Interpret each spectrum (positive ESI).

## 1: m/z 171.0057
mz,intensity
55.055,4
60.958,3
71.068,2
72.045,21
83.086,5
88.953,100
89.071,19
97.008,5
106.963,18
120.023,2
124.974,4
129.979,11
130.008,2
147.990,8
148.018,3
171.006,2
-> Not annotated. Elutes at 6.2 min.

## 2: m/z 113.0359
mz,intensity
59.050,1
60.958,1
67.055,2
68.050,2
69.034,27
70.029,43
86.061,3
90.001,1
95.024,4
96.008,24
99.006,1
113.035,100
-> [M+H]+ of C4H4N2O2; best candidate, uncertain: Uracil, O=c1cc[nH]c(=O)[nH]1. Confidence 0.52. Elutes at 6.3 min.
Peak formulas, by exact mass: 113.035 C4H5N2O2+ precursor; 96.008 C4H2NO2+ (NH3 lost); 95.024 C4H3N2O+ (H2O lost); 70.029 C3H4NO+ (HNCO lost)
Ranked candidates for C4H4N2O2 [M+H]+: Uracil, O=c1cc[nH]c(=O)[nH]1 0.52; not listed 0.48

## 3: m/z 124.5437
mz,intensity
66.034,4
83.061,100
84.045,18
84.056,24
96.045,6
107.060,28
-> No annotation. Elutes at 6.3 min.

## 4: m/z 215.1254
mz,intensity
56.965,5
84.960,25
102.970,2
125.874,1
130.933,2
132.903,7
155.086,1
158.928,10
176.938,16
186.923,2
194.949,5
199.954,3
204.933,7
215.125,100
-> Likely inorganic or metal-containing ion. Confidence 0.80. Elutes at 6.3 min.

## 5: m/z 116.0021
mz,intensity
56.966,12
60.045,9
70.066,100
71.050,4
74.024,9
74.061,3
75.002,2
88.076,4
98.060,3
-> Not annotated. Elutes at 6.3 min.

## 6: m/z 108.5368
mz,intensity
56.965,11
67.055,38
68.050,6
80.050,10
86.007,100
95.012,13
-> No confident match or formula. Elutes at 6.3 min.

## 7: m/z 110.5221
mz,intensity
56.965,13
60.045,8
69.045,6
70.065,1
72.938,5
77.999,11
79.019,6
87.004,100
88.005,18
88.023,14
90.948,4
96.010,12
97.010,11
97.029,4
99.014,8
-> Not annotated. Elutes at 6.3 min.

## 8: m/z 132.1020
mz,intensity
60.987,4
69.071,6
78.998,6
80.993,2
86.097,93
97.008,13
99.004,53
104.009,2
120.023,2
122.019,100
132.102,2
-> Ion C6H14NO2+, likely [M+H]+ of C6H13NO2; structure open. Some main peaks are unassigned, so the spectrum may be mixed. Elutes at 6.3 min.

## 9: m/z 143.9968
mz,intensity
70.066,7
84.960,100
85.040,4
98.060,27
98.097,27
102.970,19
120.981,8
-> Likely inorganic or metal-containing ion. This scan alone may not settle the call. Confidence 0.78. Elutes at 6.4 min.

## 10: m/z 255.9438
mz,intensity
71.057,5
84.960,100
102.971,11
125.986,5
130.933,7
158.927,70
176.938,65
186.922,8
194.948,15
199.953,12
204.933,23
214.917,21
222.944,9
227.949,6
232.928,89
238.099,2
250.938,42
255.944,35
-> Likely inorganic or metal-containing ion. Confidence 0.80. Elutes at 6.4 min.

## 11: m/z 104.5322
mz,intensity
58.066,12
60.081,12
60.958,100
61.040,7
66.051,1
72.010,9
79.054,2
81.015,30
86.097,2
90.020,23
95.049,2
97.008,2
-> No confident match or formula. Elutes at 6.4 min.

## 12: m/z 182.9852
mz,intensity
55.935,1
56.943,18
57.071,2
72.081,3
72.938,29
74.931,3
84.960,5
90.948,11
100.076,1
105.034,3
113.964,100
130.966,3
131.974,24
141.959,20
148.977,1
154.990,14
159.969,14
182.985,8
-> Likely inorganic or metal-containing ion. Confidence 0.80. Elutes at 6.4 min.

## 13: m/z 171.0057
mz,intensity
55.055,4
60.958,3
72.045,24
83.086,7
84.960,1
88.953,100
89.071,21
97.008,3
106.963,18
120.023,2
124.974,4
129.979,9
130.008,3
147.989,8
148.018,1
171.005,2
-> Unassigned. Elutes at 6.4 min.

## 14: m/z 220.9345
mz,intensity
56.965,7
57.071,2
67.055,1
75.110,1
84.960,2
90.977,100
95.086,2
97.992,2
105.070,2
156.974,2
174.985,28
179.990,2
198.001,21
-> Likely inorganic or metal-containing ion. Confidence 0.80. Elutes at 6.4 min.

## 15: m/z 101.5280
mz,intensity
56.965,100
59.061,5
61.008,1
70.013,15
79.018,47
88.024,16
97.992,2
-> Not annotated. Elutes at 6.4 min.

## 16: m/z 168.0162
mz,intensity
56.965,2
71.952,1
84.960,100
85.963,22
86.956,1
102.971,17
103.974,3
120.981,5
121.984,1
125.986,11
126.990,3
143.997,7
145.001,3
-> Likely inorganic or metal-containing ion. Confidence 0.80. Elutes at 6.4 min.

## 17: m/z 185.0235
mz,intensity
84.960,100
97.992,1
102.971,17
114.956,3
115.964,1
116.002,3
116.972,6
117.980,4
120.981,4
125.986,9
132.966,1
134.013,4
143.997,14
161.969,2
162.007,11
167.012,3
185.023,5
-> Reads as calcium adduct ion (CaC5H9N2O3+). Confidence 0.93. Elutes at 6.4 min.

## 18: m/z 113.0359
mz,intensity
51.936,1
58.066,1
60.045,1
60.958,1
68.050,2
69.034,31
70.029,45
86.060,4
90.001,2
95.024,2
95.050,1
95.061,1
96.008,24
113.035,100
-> [M+H]+ of C4H4N2O2; best candidate, uncertain: Uracil, O=c1cc[nH]c(=O)[nH]1. Confidence 0.52. Elutes at 6.4 min.
Peak formulas, by exact mass: 113.035 C4H5N2O2+ precursor; 96.008 C4H2NO2+ (NH3 lost); 95.024 C4H3N2O+ (H2O lost); 70.029 C3H4NO+ (HNCO lost)
Ranked candidates for C4H4N2O2 [M+H]+: Uracil, O=c1cc[nH]c(=O)[nH]1 0.52; not listed 0.48

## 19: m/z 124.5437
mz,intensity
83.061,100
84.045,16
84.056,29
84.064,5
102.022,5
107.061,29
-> Unassigned. Elutes at 6.4 min.

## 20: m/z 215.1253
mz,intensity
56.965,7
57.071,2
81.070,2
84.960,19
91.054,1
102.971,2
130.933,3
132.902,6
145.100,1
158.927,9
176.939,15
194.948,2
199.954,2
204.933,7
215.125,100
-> Likely inorganic or metal-containing ion. Confidence 0.80. Elutes at 6.5 min.

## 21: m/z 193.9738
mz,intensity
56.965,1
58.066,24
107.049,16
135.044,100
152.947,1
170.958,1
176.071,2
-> Not annotated. Elutes at 6.5 min.

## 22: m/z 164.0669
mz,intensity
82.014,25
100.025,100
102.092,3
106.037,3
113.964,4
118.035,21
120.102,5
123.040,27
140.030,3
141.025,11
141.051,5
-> Reads as magnesium adduct ion (MgC6H10N3O+). Confidence 0.56. Elutes at 6.5 min.

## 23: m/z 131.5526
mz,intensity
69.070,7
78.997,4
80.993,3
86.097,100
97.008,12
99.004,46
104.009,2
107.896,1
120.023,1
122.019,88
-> Not annotated. Elutes at 6.5 min.

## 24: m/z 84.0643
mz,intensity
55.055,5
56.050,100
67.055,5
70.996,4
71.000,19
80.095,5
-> Unknown. Elutes at 6.5 min.

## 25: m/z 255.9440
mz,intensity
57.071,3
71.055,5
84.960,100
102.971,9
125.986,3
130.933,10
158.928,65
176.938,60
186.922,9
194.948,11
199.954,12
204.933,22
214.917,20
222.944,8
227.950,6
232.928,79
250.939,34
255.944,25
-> Likely inorganic or metal-containing ion. Confidence 0.80. Elutes at 6.5 min.

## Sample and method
Instrument: Q Exactive Plus
Study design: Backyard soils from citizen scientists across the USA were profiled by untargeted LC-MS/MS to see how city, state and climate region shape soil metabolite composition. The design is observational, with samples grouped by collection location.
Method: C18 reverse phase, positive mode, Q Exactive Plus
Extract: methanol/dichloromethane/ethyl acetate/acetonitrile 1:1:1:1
State: MO
Setting: city: Blue Springs
Material: backyard soil
Title: Universtiy of Oklahoma USA soils 2019
